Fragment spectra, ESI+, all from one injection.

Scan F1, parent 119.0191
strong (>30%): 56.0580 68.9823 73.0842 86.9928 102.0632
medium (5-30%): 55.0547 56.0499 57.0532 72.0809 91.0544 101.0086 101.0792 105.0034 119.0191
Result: Precursor loses H2O to 101.0086, CH4O to 86.9928. Observed at 0.4 min.

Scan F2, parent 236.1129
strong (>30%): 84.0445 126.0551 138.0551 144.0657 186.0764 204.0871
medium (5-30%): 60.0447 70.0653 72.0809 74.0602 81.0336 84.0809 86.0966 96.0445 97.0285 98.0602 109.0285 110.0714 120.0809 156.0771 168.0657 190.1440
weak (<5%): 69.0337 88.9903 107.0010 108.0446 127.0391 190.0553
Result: [M+H]+ of C9H17NO6; probably Methyl 2-acetamido-2-deoxy-glucopyranoside, COC1OC(CO)C(O)C(O)C1NC(C)=O or a near isomer. Likely class: Organooxygen compounds. Observed at 0.4 min.
Structure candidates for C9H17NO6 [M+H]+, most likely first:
Methyl 2-acetamido-2-deoxy-glucopyranoside, COC1OC(CO)C(O)C(O)C1NC(C)=O (0.29)
COC1OC(CO)C(O)C(NC(C)=O)C1O (0.04)
COC1OC(C(O)CO)C(O)C1NC(C)=O (0.03)
not listed (0.64)
Peak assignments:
60.0447 C2H6NO+
69.0337 C4H5O+
70.0653 C4H8N+
72.0809 C4H10N+
74.0602 C3H8NO+
81.0336 C5H5O+
84.0445 C4H6NO+
84.0809 C5H10N+
86.0966 C5H12N+
96.0445 C5H6NO+
97.0285 C5H5O2+
98.0602 C5H8NO+
108.0446 C6H6NO+
109.0285 C6H5O2+
120.0809 C8H10N+
126.0551 C6H8NO2+
127.0391 C6H7O3+
138.0551 C7H8NO2+ (C2H10O4 lost)
144.0657 C6H10NO3+ (C3H8O3 lost)
168.0657 C8H10NO3+ (CH8O3 lost)
186.0764 C8H12NO4+ (CH6O2 lost)
204.0871 C8H14NO5+ (CH4O lost)

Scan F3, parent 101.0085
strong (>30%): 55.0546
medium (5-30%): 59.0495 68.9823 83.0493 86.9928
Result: Reads as magnesium adduct ion (MgC2H5O3+). A better scan would help confirm this. Observed at 0.4 min.

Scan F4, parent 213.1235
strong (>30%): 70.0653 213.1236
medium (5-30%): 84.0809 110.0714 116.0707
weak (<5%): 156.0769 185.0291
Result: [M+H]+ of C10H16N2O3; probably Pro-Pro, O=C(O)C1CCCN1C(=O)C1CCCN1 or a near isomer. Likely class: Carboxylic acids and derivatives. Observed at 0.4 min.
Structure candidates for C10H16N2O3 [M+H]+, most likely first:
Pro-Pro, O=C(O)C1CCCN1C(=O)C1CCCN1 (0.74)
not listed (0.26)
Peak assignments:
70.0653 C4H8N+
84.0809 C5H10N+
116.0707 C5H10NO2+ (C5H7NO lost)
213.1236 precursor

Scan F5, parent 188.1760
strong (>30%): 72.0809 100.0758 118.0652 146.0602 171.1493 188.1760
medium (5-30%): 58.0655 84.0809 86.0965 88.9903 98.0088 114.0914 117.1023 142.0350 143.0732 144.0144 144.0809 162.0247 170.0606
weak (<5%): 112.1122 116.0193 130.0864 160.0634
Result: Likely N1-Acetylspermidine, CC(=O)NCCCNCCCCN (C9H21N3O, [M+H]+). Likely class: Carboximidic acids and derivatives. Observed at 0.4 min.
Structure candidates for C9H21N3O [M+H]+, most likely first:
N1-Acetylspermidine, CC(=O)NCCCNCCCCN (0.71)
not listed (0.29)
Peak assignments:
58.0655 C3H8N+
72.0809 C4H10N+
84.0809 C5H10N+
86.0965 C5H12N+
100.0758 C5H10NO+ (C4H12N2 lost)
112.1122 C7H14N+ (C2H8N2O lost)
114.0914 C6H12NO+ (C3H10N2 lost)
117.1023 C5H13N2O+ (C4H9N lost)
171.1493 C9H19N2O+ (NH3 lost)
188.1760 precursor

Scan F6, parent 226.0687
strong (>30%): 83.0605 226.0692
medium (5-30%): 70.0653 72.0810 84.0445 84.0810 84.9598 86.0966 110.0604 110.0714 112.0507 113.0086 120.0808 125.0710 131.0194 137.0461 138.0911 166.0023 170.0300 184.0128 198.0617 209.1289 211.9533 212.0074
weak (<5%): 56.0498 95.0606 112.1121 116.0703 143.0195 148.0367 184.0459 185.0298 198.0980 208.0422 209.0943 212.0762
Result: Tentative composition C8H13NNaO5+. A better scan would help confirm this. Observed at 0.4 min.

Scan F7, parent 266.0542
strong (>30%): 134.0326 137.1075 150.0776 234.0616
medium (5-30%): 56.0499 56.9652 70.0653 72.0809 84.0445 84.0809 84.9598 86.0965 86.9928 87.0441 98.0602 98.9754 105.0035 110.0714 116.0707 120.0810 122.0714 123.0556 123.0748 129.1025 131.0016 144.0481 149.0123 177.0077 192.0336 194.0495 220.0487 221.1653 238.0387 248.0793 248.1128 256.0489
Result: Small ions: 150.0776 C6H8N5+, 129.1025 C6H13N2O+, 123.0556 C6H7N2O+, 122.0714 C6H8N3+, 116.0707 C5H10NO2+, 110.0714 C5H8N3+, 98.0602 C5H8NO+, 87.0441 C4H7O2+, 86.0965 C5H12N+, 84.0809 C5H10N+, 84.0445 C4H6NO+, 72.0809 C4H10N+, 70.0653 C4H8N+, 56.0499 C3H6N+. Observed at 0.4 min.

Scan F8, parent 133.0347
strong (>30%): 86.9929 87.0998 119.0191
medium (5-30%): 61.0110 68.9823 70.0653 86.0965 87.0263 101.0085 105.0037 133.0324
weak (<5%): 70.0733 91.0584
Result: Precursor loses C2H4 to 105.0037, CH4O to 101.0085, C2H6O to 86.9929. Observed at 0.4 min.

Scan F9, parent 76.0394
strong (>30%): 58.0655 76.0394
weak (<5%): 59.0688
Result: The ion is C2H6NO2+. Some main peaks are unassigned, so the spectrum may be mixed. Observed at 0.4 min.

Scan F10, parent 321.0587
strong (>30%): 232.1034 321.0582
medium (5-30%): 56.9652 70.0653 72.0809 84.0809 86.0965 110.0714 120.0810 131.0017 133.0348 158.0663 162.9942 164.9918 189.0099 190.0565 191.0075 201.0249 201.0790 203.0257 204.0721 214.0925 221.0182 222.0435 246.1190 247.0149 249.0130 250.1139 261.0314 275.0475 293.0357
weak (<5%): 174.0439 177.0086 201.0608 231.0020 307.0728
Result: Reads as calcium adduct ion (CaC13H17N2O3S+). Observed at 0.4 min.

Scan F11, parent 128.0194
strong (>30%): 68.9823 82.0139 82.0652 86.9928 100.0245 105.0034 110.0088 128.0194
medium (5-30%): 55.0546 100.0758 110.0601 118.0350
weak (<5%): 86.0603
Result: Reads as magnesium adduct ion (MgC3H6NO3+). Observed at 0.4 min.

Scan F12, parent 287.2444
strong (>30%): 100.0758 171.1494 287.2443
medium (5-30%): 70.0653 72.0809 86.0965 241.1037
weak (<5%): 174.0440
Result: Tentatively N1,N12-Diacetylspermine, CC(=O)NCCCNCCCCNCCCNC(C)=O (C14H30N4O2, [M+H]+). Likely class: Carboximidic acids and derivatives. Observed at 0.4 min.
Structure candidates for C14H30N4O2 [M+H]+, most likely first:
N1,N12-Diacetylspermine, CC(=O)NCCCNCCCCNCCCNC(C)=O (0.70)
not listed (0.30)
Peak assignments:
70.0653 C4H8N+
72.0809 C4H10N+
86.0965 C5H12N+
100.0758 C5H10NO+
171.1494 C9H19N2O+
287.2443 precursor

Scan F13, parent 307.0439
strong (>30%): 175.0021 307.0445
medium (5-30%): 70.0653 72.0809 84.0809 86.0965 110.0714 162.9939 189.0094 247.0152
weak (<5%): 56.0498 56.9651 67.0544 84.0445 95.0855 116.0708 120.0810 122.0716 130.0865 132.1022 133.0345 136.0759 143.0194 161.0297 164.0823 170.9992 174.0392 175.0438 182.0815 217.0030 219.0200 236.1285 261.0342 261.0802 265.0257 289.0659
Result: Tentatively Inosine, O=c1nc[nH]c2c1ncn2C1OC(CO)C(O)C1O (C10H12N4O5, [M+K]+). Another ion of the same compound would help confirm this. Observed at 0.4 min.
Peak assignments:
56.0498 C3H6N+
67.0544 C5H7+
70.0653 C4H8N+
72.0809 C4H10N+
84.0445 C4H6NO+
84.0809 C5H10N+
95.0855 C7H11+
110.0714 C5H8N3+
116.0708 C5H10NO2+
120.0810 C8H10N+
122.0716 C6H8N3+
136.0759 C8H10NO+
164.0823 C8H10N3O+
174.0392 C6H8NO5+
175.0021 C5H4KN4O+
182.0815 C9H12NO3+
307.0445 precursor

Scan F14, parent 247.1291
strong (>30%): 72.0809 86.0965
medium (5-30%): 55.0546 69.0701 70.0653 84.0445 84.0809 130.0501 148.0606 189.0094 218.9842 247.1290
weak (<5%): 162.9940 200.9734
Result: [M+H]+ of C10H18N2O5; probably Val-Glu, CC(C)C(N)C(=O)NC(CCC(=O)O)C(=O)O or a near isomer. Likely class: Carboxylic acids and derivatives. Observed at 0.4 min.
Structure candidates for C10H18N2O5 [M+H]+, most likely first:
Val-Glu, CC(C)C(N)C(=O)NC(CCC(=O)O)C(=O)O (0.71)
not listed (0.29)
Peak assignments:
55.0546 C4H7+
69.0701 C5H9+
70.0653 C4H8N+
72.0809 C4H10N+
84.0445 C4H6NO+
84.0809 C5H10N+
86.0965 C5H12N+
130.0501 C5H8NO3+
148.0606 C5H10NO4+ (C5H9NO lost)
247.1290 precursor

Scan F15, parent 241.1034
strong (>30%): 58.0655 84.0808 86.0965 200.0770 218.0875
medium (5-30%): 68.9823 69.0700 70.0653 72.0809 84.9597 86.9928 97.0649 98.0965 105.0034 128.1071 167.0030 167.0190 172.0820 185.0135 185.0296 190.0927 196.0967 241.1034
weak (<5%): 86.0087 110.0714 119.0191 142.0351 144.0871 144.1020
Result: Small ions: 97.0649 C6H9O+, 69.0700 C5H9+. Observed at 0.4 min.

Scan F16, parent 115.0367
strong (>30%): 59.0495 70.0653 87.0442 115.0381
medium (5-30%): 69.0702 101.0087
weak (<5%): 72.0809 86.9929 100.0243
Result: Small ions: 59.0495 C3H7O+. Observed at 0.4 min.

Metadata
Organism or sample type: Mus musculus
Mass spectrometer: Q Exactive
Study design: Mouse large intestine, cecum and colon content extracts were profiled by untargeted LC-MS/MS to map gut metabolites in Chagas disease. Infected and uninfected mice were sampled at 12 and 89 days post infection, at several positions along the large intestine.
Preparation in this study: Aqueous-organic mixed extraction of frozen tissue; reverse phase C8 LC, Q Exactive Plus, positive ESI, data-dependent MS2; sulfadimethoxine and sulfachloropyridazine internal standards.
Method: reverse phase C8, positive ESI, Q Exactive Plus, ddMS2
Time: 12 days post infection
Treatment: uninfected control
Material: colon contents
Project: Mice GIMap Large-Intestine Positive
